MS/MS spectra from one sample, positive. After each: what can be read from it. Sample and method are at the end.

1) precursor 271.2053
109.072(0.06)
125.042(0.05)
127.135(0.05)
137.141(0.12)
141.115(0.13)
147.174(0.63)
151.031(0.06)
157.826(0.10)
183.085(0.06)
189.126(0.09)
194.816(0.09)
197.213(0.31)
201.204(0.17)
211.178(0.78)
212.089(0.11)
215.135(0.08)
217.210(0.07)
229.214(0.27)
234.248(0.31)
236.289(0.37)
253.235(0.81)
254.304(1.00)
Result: The ion is C19H27O+. A better scan would help confirm this. Some main peaks are unassigned, so the spectrum may be mixed. Retention time: 22.0 min.

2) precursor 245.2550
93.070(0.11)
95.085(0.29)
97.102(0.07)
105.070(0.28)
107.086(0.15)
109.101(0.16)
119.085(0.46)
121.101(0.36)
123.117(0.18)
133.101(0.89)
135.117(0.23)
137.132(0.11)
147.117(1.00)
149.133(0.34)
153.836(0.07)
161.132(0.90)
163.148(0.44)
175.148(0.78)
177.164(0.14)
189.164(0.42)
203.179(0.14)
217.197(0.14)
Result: Unknown. Retention time: 24.9 min.

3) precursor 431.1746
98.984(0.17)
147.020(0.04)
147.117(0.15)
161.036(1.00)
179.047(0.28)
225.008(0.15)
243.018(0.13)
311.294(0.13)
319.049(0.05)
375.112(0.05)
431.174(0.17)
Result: Best ion formula, uncertain: C20H33O6P2+. Retention time: 27.4 min.
Ranked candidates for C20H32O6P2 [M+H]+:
- COP1OCC2(CO1)COP(Oc1ccc(C(C)(C)C)cc1C(C)(C)C)OC2 (in silico) (0.18)
- not listed (0.82)
Peak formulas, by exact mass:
- 147.020 C5H8O3P+
- 147.117 C11H15+
- 161.036 C6H10O3P+
- 225.008 C6H11O5P2+
- 243.018 C6H13O6P2+ loss of C14H20
- 319.049 C12H17O6P2+ loss of C8H16
- 375.112 C16H25O6P2+ loss of C4H8
- 431.174 C20H33O6P2+ (precursor)

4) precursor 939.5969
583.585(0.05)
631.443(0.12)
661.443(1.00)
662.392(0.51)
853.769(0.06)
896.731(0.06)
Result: [M+Na]+ of C56H84O10; best candidate, uncertain: CC(C)(C)c1cc(CCC(=O)OCC(CO)(COC(=O)CCc2cc(C(C)(C)C)c(O)c(C(C)(C)C)c2)COC(=O)CCc2cc(C(C)(C)C)c(O)c(C(C)(C)C)c2)cc(C(C)(C)C)c1O. Another ion of the same compound would help confirm this. Retention time: 40.9 min.
Peak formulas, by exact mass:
- 631.443 C34H63O10+
- 661.443 C40H62NaO6+
- 662.392 C42H55NaO5+•

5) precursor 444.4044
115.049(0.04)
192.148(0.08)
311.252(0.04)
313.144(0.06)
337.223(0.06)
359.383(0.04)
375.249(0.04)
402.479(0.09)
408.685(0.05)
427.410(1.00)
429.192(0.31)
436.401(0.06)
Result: Best ion formula, uncertain: C26H54NO4+. Some main peaks are unassigned, so the spectrum may be mixed. Retention time: 47.8 min.

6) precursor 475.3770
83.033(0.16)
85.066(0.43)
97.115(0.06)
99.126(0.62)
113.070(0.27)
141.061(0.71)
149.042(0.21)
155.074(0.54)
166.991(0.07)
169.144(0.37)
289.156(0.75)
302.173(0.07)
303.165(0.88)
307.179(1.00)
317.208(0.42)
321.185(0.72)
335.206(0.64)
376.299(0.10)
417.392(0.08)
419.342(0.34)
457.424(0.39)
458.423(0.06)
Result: The ion is C30H51O4+. A better scan would help confirm this. Some main peaks are unassigned, so the spectrum may be mixed. Retention time: 50.2 min.

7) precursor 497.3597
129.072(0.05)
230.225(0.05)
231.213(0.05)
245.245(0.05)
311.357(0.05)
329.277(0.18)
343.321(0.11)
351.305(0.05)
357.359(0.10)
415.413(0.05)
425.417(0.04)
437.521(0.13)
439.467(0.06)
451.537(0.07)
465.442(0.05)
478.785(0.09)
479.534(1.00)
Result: The ion is C30H50NaO4+. Another ion of the same compound would help confirm this. Retention time: 51.1 min.

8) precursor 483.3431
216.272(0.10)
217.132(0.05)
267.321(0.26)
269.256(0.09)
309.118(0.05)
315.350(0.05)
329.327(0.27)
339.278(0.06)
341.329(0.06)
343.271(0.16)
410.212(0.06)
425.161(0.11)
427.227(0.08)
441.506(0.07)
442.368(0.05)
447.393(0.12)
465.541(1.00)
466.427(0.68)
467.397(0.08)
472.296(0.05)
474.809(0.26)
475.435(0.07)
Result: Best ion formula, uncertain: C29H48NaO4+. Another ion of the same compound would help confirm this. Retention time: 51.2 min.

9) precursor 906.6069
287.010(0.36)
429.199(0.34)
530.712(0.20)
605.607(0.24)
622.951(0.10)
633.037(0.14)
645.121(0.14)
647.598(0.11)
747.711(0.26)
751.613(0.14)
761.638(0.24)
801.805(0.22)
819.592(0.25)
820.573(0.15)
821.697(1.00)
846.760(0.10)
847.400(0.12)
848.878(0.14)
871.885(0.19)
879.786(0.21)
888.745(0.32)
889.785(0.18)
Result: Best ion formula, uncertain: C47H89NO13P+. A better scan would help confirm this. Some main peaks are unassigned, so the spectrum may be mixed. Retention time: 51.4 min.

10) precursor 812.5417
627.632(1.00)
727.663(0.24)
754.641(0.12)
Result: The ion is C44H79NO10P+. A better scan would help confirm this. Some main peaks are unassigned, so the spectrum may be mixed. Retention time: 52.3 min.

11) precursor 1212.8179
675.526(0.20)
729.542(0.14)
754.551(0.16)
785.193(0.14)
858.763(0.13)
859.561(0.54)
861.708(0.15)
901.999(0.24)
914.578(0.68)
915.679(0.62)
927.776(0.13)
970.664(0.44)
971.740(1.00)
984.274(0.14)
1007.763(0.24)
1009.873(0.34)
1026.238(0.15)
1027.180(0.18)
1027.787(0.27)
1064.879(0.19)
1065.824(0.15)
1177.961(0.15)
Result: Best ion formula, uncertain: C61H109N11NaO12+. What was isolated is the M+2 isotope of that ion. Retention time: 52.9 min.

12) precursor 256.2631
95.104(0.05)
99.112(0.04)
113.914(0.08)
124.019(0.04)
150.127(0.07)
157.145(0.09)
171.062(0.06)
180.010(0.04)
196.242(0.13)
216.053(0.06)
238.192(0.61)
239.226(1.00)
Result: Best ion formula, uncertain: C16H34NO+. Retention time: 53.7 min.

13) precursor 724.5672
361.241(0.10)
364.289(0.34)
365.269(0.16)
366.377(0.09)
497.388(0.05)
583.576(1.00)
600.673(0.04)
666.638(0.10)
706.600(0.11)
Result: Tentatively the lipid HexCer 34:0;O2 (C40H79NO8, [M+Na]+). Another ion of the same compound would help confirm this. Retention time: 53.8 min.
Peak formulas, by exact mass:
- 365.269 C22H37O4+
- 583.576 C39H76NaO+ loss of CH3NO7

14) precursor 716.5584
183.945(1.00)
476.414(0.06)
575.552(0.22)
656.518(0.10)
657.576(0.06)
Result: Best ion formula, uncertain: C40H79NO7P+. Another ion of the same compound would help confirm this. Some main peaks are unassigned, so the spectrum may be mixed. Retention time: 54.5 min.

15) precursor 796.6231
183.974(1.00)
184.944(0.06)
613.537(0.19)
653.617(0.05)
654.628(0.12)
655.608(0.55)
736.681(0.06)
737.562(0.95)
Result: Best ion formula, uncertain: C46H87NO7P+. Some main peaks are unassigned, so the spectrum may be mixed. Retention time: 57.3 min.

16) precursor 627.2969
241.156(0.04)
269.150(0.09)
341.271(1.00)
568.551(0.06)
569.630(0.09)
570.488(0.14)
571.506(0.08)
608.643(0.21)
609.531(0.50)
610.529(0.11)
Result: The ion is C33H50NaO6P2+. Another ion of the same compound would help confirm this. Retention time: 57.9 min.

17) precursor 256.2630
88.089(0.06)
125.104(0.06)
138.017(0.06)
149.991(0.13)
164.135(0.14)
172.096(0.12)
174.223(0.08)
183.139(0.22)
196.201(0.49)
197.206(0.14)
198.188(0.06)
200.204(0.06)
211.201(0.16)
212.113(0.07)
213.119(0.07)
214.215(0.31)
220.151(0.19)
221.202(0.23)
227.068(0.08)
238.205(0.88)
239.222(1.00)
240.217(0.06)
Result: Best ion formula, uncertain: C16H34NO+. Some main peaks are unassigned, so the spectrum may be mixed. Retention time: 68.5 min.

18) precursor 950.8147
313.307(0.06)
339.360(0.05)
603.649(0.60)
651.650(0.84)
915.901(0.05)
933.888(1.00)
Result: The ion is C61H108NO6+. A better scan would help confirm this. Retention time: 70.5 min.

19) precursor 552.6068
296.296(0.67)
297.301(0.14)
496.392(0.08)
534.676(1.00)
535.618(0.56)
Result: Best ion formula, uncertain: C37H78NO+. Retention time: 71.0 min.

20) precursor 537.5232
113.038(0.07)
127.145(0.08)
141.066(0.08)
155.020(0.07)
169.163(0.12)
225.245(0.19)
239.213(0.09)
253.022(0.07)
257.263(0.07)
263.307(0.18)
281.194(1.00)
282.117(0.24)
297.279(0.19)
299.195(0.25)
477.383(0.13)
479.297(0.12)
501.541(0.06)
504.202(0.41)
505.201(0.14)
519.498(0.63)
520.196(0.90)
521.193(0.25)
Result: By mass alone: 141.066 C6H9N2O2+, 113.038 C9H5+. Retention time: 73.1 min.

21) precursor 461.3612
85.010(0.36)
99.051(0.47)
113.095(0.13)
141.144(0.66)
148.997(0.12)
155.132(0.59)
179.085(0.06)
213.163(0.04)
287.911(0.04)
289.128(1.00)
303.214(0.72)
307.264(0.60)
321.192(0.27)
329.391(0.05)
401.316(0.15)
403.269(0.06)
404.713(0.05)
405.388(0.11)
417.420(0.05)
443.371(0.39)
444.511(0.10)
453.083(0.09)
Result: Best ion formula, uncertain: C29H49O4+. A better scan would help confirm this. Some main peaks are unassigned, so the spectrum may be mixed. Retention time: 74.0 min.

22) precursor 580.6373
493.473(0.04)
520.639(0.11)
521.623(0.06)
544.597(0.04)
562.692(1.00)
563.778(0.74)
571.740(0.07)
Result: Reads as inorganic or metal-containing ion. Retention time: 75.3 min.

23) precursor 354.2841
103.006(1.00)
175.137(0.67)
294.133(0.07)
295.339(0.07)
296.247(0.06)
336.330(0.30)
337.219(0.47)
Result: Best ion formula, uncertain: C17H40NO6+. This spectrum alone may not be enough to confirm it. Retention time: 81.8 min.

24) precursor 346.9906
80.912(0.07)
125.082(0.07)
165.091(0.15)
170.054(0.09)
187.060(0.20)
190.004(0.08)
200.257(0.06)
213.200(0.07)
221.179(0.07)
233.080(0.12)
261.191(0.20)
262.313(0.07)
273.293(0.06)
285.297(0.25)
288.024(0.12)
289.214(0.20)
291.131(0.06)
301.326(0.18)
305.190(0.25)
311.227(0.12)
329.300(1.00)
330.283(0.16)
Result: By mass alone: 125.082 C5H9N4+. Retention time: 88.7 min.

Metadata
Organism: Homo sapiens
MS platform: LTQ Orbitrap Velos
Treatment: MERS-CoV delta4b mutant infection
Method: lipidomics, positive mode
Material: Calu-3 2B4 cells
Time: 18 hours
Study: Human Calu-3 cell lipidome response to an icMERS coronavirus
